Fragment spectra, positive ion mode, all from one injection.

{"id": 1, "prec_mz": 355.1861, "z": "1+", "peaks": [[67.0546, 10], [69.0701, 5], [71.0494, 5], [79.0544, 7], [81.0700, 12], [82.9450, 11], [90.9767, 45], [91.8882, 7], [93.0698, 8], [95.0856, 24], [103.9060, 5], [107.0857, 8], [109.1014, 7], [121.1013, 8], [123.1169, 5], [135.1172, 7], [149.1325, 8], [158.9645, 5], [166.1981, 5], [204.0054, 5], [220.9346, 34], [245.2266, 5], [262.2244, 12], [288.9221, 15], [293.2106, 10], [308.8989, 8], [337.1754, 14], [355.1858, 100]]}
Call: Neutral losses: H2O to 337.1754. Low-mass fragments fit 149.1325 C11H17+, 135.1172 C10H15+, 123.1169 C9H15+, 121.1013 C9H13+, 109.1014 C8H13+, 107.0857 C8H11+, 95.0856 C7H11+, 93.0698 C7H9+, 81.0700 C6H9+, 79.0544 C6H7+, 71.0494 C4H7O+, 69.0701 C5H9+, 67.0546 C5H7+. No formula scored well. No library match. Observed at 5.2 min.

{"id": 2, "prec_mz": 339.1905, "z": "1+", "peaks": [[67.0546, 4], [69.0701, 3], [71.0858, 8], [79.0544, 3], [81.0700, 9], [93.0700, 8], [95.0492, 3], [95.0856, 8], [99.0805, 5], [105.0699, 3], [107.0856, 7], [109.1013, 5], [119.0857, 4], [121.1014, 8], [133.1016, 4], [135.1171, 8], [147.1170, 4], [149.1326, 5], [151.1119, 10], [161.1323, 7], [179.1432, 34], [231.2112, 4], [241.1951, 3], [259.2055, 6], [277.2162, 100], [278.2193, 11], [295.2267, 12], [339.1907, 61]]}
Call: Low-mass fragments fit 161.1323 C12H17+, 151.1119 C10H15O+, 135.1171 C10H15+, 121.1014 C9H13+, 107.0856 C8H11+, 99.0805 C6H11O+, 95.0856 C7H11+, 93.0700 C7H9+, 81.0700 C6H9+, 71.0858 C5H11+. No formula scored well. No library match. Observed at 5.6 min.

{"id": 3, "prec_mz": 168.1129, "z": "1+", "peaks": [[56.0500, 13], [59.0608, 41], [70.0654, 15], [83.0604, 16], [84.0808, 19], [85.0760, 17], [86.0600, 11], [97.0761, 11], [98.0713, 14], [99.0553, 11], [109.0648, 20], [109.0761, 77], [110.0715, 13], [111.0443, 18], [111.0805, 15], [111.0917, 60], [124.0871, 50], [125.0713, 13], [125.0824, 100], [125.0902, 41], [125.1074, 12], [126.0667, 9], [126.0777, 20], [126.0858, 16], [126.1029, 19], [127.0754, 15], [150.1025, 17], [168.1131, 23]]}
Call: Ion formula C8H14N3O+; adduct and structure open. Observed at 8.2 min.
Peak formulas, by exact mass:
- 168.1131 C8H14N3O+ precursor
- 150.1025 C8H12N3+
- 126.1029 C6H12N3+
- 126.0667 C5H8N3O+
- 125.1074 C7H13N2+
- 125.0713 C6H9N2O+
- 124.0871 C6H10N3+
- 111.0917 C6H11N2+
- 110.0715 C5H8N3+
- 109.0761 C6H9N2+
- 109.0648 C7H9O+
- 99.0553 C4H7N2O+
- 98.0713 C4H8N3+
- 97.0761 C5H9N2+
- 86.0600 C4H8NO+
- 85.0760 C4H9N2+
- 84.0808 C5H10N+
- 83.0604 C4H7N2+
- 70.0654 C4H8N+
- 59.0608 C2H7N2+
- 56.0500 C3H6N+

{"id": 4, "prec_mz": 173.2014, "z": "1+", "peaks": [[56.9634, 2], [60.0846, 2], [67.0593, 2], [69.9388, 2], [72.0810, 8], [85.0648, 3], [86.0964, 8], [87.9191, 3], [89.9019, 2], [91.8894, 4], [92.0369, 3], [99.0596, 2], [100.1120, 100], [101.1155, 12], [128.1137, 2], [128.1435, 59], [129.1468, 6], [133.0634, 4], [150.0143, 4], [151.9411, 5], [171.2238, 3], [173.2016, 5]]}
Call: Likely formula C10H24N2 ([M+H]+, ion C10H25N2+). Class: Organonitrogen compounds. This scan alone may not settle the call. Observed at 6.6 min.
Peak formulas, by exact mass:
- 173.2016 C10H25N2+ precursor
- 128.1435 C8H18N+
- 100.1120 C6H14N+
- 86.0964 C5H12N+
- 72.0810 C4H10N+

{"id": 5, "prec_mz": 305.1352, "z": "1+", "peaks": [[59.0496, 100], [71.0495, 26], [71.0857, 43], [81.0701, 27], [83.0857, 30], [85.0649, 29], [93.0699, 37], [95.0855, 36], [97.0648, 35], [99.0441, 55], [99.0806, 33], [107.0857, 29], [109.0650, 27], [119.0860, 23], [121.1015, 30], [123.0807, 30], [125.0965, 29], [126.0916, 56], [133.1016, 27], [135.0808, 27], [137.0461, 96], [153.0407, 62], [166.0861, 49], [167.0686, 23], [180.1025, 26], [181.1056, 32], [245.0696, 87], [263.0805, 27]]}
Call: Low-mass fragments fit 137.0461 C5H5N4O+, 135.0808 C9H11O+, 133.1016 C10H13+, 126.0916 C7H12NO+, 125.0965 C8H13O+, 123.0807 C8H11O+, 121.1015 C9H13+, 119.0860 C9H11+, 109.0650 C7H9O+, 107.0857 C8H11+, 99.0806 C6H11O+, 99.0441 C5H7O2+, 97.0648 C6H9O+, 95.0855 C7H11+, 93.0699 C7H9+, 85.0649 C5H9O+, 83.0857 C6H11+, 81.0701 C6H9+, 71.0857 C5H11+, 71.0495 C4H7O+, 59.0496 C3H7O+. No formula scored well. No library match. Observed at 3.1 min.

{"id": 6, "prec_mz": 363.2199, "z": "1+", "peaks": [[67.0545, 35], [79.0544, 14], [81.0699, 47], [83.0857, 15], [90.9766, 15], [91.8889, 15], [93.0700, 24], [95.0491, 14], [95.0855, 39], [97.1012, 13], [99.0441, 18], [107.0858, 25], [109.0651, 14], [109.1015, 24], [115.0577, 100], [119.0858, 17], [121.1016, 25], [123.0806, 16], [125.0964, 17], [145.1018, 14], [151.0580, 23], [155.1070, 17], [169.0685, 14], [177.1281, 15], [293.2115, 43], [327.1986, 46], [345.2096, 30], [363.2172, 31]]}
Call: Neutral losses: H2O to 345.2096, 2 H2O to 327.1986. Formula candidates: C18H35O5S+, score 0.68. Top candidate: [M+H]+ of C18H34O5S. Assuming C18H35O5S+: peaks explained: 345.2096 C18H33O4S+, 327.1986 C18H31O3S+, 293.2115 C18H29O3+, 177.1281 C12H17O+, 169.0685 C9H13OS+, 155.1070 C9H15O2+, 151.0580 C9H11S+, 145.1018 C11H13+, 125.0964 C8H13O+, 123.0806 C8H11O+, 121.1016 C9H13+, 119.0858 C9H11+, 115.0577 C6H11S+, 109.1015 C8H13+, 109.0651 C7H9O+, 107.0858 C8H11+, 99.0441 C5H7O2+, 97.1012 C7H13+, 95.0855 C7H11+, 95.0491 C6H7O+, 93.0700 C7H9+, 83.0857 C6H11+, 81.0699 C6H9+, 79.0544 C6H7+, 67.0545 C5H7+. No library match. Observed at 3.8 min.

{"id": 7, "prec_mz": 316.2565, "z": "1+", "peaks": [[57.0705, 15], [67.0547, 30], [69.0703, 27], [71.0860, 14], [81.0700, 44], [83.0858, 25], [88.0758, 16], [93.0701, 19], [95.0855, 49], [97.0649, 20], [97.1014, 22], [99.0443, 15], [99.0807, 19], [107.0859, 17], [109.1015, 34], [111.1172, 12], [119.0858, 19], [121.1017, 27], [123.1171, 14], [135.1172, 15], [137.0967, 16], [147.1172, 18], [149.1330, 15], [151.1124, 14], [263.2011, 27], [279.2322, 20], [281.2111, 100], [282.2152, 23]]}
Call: Low-mass fragments fit 111.1172 C8H15+, 109.1015 C8H13+, 107.0859 C8H11+, 99.0807 C6H11O+, 99.0443 C5H7O2+, 97.1014 C7H13+, 97.0649 C6H9O+, 95.0855 C7H11+, 93.0701 C7H9+, 88.0758 C4H10NO+, 83.0858 C6H11+, 81.0700 C6H9+, 71.0860 C5H11+, 69.0703 C5H9+, 67.0547 C5H7+. No formula scored well. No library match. Observed at 4.9 min.

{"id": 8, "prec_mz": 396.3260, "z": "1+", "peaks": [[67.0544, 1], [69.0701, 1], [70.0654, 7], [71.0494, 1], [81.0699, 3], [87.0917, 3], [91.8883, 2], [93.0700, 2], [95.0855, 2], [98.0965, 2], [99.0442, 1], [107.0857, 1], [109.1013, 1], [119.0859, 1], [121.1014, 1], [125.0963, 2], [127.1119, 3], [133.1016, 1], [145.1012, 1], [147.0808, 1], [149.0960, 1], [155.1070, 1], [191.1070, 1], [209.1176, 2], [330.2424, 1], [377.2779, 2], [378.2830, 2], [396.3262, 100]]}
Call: Ion formula probably C27H42NO+. This ion alone may not settle the call. Observed at 3.8 min.
Peak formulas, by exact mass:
- 396.3262 C27H42NO+ precursor
- 149.0960 C10H13O+
- 147.0808 C10H11O+
- 145.1012 C11H13+
- 133.1016 C10H13+
- 127.1119 C8H15O+
- 125.0963 C8H13O+
- 121.1014 C9H13+
- 119.0859 C9H11+
- 109.1013 C8H13+
- 107.0857 C8H11+
- 98.0965 C6H12N+
- 95.0855 C7H11+
- 93.0700 C7H9+
- 81.0699 C6H9+
- 71.0494 C4H7O+
- 70.0654 C4H8N+
- 69.0701 C5H9+
- 67.0544 C5H7+

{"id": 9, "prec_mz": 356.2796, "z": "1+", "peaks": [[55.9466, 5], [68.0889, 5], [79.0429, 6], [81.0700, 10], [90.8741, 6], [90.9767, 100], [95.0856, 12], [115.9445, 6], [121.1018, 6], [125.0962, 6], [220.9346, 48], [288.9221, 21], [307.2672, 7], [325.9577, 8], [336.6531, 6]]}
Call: Ion formula probably C20H38NO4+. This ion alone may not settle the call. Some main peaks are unassigned, so the spectrum may be mixed. Observed at 5.3 min.

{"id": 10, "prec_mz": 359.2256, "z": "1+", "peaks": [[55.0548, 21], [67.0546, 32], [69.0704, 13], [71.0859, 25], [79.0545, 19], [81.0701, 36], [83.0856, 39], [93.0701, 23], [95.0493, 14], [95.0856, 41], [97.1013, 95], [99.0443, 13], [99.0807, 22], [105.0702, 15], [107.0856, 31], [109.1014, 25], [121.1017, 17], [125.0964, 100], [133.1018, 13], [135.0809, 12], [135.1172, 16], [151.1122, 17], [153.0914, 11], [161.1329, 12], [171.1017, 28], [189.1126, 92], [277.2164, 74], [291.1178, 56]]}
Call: Low-mass fragments fit 171.1017 C9H15O3+, 161.1329 C12H17+, 153.0914 C9H13O2+, 151.1122 C10H15O+, 135.1172 C10H15+, 135.0809 C9H11O+, 133.1018 C10H13+, 125.0964 C8H13O+, 121.1017 C9H13+, 109.1014 C8H13+, 107.0856 C8H11+, 105.0702 C8H9+, 99.0807 C6H11O+, 99.0443 C5H7O2+, 97.1013 C7H13+, 95.0856 C7H11+, 95.0493 C6H7O+, 93.0701 C7H9+, 83.0856 C6H11+, 81.0701 C6H9+, 79.0545 C6H7+, 71.0859 C5H11+, 69.0704 C5H9+, 67.0546 C5H7+. Formula candidates: C19H35O4S+, score 0.14. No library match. Observed at 4.5 min.

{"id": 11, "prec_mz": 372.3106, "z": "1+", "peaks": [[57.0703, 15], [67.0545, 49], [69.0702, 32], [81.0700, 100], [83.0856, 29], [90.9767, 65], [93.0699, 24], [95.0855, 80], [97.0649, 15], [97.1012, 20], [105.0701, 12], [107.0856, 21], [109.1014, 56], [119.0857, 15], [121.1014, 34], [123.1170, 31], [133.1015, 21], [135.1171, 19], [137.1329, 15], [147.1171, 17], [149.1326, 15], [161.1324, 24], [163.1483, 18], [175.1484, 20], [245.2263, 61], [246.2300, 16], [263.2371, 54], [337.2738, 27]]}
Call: A weak lead: MG 18:2, C21H38O4, [M+NH4]+. Observed at 6.3 min.
Peak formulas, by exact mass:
- 337.2738 C21H37O3+
- 263.2371 C18H31O+
- 245.2263 C18H29+
- 175.1484 C13H19+
- 163.1483 C12H19+
- 161.1324 C12H17+
- 149.1326 C11H17+
- 147.1171 C11H15+
- 137.1329 C10H17+
- 135.1171 C10H15+
- 133.1015 C10H13+
- 123.1170 C9H15+
- 121.1014 C9H13+
- 119.0857 C9H11+
- 109.1014 C8H13+
- 107.0856 C8H11+
- 105.0701 C8H9+
- 97.1012 C7H13+
- 97.0649 C6H9O+
- 95.0855 C7H11+
- 93.0699 C7H9+
- 83.0856 C6H11+
- 81.0700 C6H9+
- 69.0702 C5H9+
- 67.0545 C5H7+
- 57.0703 C4H9+
